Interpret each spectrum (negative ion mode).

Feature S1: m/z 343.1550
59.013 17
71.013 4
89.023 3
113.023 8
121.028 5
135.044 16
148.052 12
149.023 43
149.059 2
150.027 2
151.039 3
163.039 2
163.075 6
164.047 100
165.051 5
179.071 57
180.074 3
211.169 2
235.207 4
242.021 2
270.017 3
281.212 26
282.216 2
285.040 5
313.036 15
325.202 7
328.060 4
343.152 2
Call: Ion C20H23O5-, likely [M-H]- of C20H24O5; structure open. Collision energy 27.5.

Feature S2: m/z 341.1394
59.013 15
71.013 12
89.023 15
101.023 6
119.034 5
145.029 11
147.044 22 C9H7O2- (loss of C11H14O3)
172.053 6
179.056 6
247.077 5 C17H11O2- (loss of C3H10O3)
253.163 11
265.087 7 C17H13O3- (loss of C3H8O2)
275.071 14 C18H11O3- (loss of C2H10O2)
276.078 6
281.082 7 C17H13O4- (loss of C3H8O)
292.074 4
293.082 41 C18H13O4- (loss of C2H8O)
294.086 5
296.105 6
297.113 8 C18H17O4- (loss of C2H4O)
308.105 23 C19H16O4-•
311.092 16 C18H15O5- (loss of C2H6)
311.129 19 C19H19O4- (loss of CH2O)
323.129 100 C20H19O4- (loss of H2O)
324.132 13
325.107 6 C19H17O5- (loss of CH4)
326.116 6
341.139 14 precursor
Call: Ion C20H21O5-, likely [M-H]- of C20H22O5; structure open. Collision energy 27.5.
Chance of each structure for C20H22O5 [M-H]-: 0.08 CC1=C(C)C(O)CC2(C)C1=CC(=O)c1c(O)c3c(c(O)c12)OC(C)C3; 0.06 C=C(C)C(=O)Cc1c(C)cc(Oc2cc(O)cc(CO)c2)cc1OC; 0.05 CC1=C(C)C2=CC(=O)c3c(O)c4c(c(O)c3C2(C)CC1)OC(C)C4O; 0.04 CC1=C(CO)CCC2(C)C1=CC(=O)c1c(O)c3c(c(O)c12)OCC3C; 0.77 not listed

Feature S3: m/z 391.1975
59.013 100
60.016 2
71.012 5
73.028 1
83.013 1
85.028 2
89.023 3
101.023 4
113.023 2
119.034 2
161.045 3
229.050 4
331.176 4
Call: Best ion formula, uncertain: C18H31O9-. This spectrum alone may not be enough to confirm it. Collision energy 27.5.

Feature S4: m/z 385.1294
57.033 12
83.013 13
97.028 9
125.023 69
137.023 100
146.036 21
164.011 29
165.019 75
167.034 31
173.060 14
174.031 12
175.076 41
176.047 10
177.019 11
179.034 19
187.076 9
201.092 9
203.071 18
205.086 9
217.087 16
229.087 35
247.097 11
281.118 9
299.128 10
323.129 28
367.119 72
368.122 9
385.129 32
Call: Mass differences fit H2O to 367.119, C3H2O3 to 299.128. No formula scored well. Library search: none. Collision energy 27.5.

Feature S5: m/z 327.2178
57.033 1
59.013 5
69.033 6
71.012 2
85.028 2
89.023 1
108.057 1
119.086 7 C9H11-
121.029 2
125.096 4
127.112 4
135.044 2
135.080 3
137.096 27
171.102 100 C9H15O3- (loss of C9H16O2)
172.105 4
185.118 2
201.113 24 C10H17O4- (loss of C8H14O)
202.117 2
211.133 1
213.113 4
273.186 3
291.196 4
297.040 4
297.113 2
309.207 8 C18H29O4- (loss of H2O)
312.099 2
327.218 53 precursor
Call: Best ion formula, uncertain: C18H31O5-. This spectrum alone may not be enough to confirm it. Collision energy 27.5.

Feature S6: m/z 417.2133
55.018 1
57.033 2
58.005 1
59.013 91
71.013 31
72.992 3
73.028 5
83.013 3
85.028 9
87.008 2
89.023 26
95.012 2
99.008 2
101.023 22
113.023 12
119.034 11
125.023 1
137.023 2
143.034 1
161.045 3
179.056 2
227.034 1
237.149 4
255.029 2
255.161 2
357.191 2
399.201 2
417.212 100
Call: Formula candidates: C21H29N4O5-, score 0.24. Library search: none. Collision energy 27.5.

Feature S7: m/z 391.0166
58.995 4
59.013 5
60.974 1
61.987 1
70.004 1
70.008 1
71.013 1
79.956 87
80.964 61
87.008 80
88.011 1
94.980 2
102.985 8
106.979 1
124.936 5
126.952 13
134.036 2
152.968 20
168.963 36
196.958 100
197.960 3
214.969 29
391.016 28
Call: Likely inorganic or metal-containing ion. Collision energy 27.5.

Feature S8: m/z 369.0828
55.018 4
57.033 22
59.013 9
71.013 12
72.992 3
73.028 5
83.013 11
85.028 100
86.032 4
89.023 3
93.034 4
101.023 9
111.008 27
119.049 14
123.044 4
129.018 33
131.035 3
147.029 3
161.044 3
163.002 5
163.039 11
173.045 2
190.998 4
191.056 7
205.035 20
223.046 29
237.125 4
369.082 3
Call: No formula scored well. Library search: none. Collision energy 27.5.

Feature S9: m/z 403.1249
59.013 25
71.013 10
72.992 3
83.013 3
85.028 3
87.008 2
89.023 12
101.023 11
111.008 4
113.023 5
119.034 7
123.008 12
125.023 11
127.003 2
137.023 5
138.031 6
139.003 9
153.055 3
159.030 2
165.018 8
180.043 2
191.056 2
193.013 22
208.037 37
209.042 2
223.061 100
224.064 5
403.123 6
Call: Mass differences fit C6H12O6 to 223.061. Low-mass fragments fit 138.031 C5H4N3O2-. No formula scored well. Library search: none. Collision energy 27.5.

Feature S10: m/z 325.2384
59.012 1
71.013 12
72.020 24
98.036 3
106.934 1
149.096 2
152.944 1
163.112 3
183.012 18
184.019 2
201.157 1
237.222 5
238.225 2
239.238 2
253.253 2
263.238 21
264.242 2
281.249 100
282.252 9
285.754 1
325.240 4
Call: Mass differences fit CO2 to 281.249. Formula candidates: C19H33O4-, score 0.52. If right, neutral C19H34O4, [M-H]-. Assuming C19H33O4-: peaks explained: 281.249 C18H33O2-, 263.238 C18H31O-, 237.222 C16H29O-. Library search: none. Collision energy 27.5.

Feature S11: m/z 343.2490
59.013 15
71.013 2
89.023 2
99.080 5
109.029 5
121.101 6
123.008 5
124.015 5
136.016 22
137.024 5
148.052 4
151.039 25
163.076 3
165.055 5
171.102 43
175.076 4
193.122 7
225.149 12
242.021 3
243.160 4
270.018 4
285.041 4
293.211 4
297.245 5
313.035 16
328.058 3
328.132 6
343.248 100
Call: Composition C19H35O5-; not identified further. Collision energy 27.5.

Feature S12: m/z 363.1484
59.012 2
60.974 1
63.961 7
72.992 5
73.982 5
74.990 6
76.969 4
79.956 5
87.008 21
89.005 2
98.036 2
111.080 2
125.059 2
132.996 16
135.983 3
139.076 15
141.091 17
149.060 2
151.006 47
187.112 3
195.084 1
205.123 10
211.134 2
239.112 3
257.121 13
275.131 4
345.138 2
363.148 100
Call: Formula candidates: C17H23N4O3S-, score 0.28. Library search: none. Collision energy 27.5.

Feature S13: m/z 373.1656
163.039 8
178.063 4
183.044 2
184.052 3
187.039 4 C11H7O3- (loss of C10H18O3)
195.044 3
211.040 2
212.047 8
223.039 1
227.071 5 C14H11O3- (loss of C7H14O3)
240.043 35 C14H8O4-•
241.046 4
255.066 100 C15H11O4- (loss of C6H14O2)
256.069 9
270.090 66 C16H14O4-•
271.093 5
285.113 40 C17H17O4- (loss of C4H8O2)
286.116 5
Call: Ion C21H25O6-, likely [M-H]- of C21H26O6; structure open. Collision energy 27.5.

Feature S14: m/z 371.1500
59.013 5
85.028 2
89.038 2
109.029 7 C6H5O2-
117.034 5
121.028 3
123.044 2
134.036 59
135.040 3
138.031 2
149.060 6 C9H9O2-
160.052 2
161.060 7 C10H9O2-
193.050 19 C10H9O4- (loss of C11H14O2)
194.054 2
209.029 1
239.071 2
265.087 2
266.095 2
267.066 19 C16H11O4- (loss of C5H12O2)
270.091 2
281.081 2
282.090 22 C17H14O4-•
283.094 3
297.113 32 C18H17O4- (loss of C3H6O2)
298.117 4
311.129 5 C19H19O4- (loss of C2H4O2)
371.150 100 precursor
Call: Best ion formula, uncertain: C21H23O6-. Collision energy 27.5.

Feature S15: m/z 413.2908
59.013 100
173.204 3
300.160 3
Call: Ion C23H41O6-, likely [M-H]- of C23H42O6; structure open. Collision energy 27.5.

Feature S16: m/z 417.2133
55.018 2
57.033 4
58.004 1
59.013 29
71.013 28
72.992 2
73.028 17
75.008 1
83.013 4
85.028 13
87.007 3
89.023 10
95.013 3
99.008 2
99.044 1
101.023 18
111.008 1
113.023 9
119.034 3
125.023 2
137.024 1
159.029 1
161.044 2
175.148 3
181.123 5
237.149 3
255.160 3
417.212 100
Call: Best ion formula, uncertain: C20H33O9-. This spectrum alone may not be enough to confirm it. Collision energy 27.5.

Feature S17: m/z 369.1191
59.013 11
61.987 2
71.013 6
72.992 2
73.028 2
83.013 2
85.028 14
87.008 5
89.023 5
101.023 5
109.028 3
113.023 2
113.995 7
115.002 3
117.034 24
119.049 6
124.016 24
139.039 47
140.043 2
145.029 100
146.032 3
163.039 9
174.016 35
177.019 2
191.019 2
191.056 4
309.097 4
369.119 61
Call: Ion C17H21O9-, likely [M-H]- of C17H22O9; structure open. Collision energy 27.5.

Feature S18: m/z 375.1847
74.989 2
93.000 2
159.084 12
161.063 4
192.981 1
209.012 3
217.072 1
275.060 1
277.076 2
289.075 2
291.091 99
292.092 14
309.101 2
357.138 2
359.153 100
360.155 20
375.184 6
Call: Formula candidates: C18H31O6S-, score 0.16. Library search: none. Collision energy 27.5.

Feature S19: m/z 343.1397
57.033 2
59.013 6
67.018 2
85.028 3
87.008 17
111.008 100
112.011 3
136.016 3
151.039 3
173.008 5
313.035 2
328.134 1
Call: Ion C16H23O8-, likely [M-H]- of C16H24O8; structure open. Collision energy 27.5.

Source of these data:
Study organism: Cinnamomum camphora
Mass spectrometer: Q Exactive
Dataset: Reference metabolome of Cinnamomum camphora, several tissues, redundant spectra removed
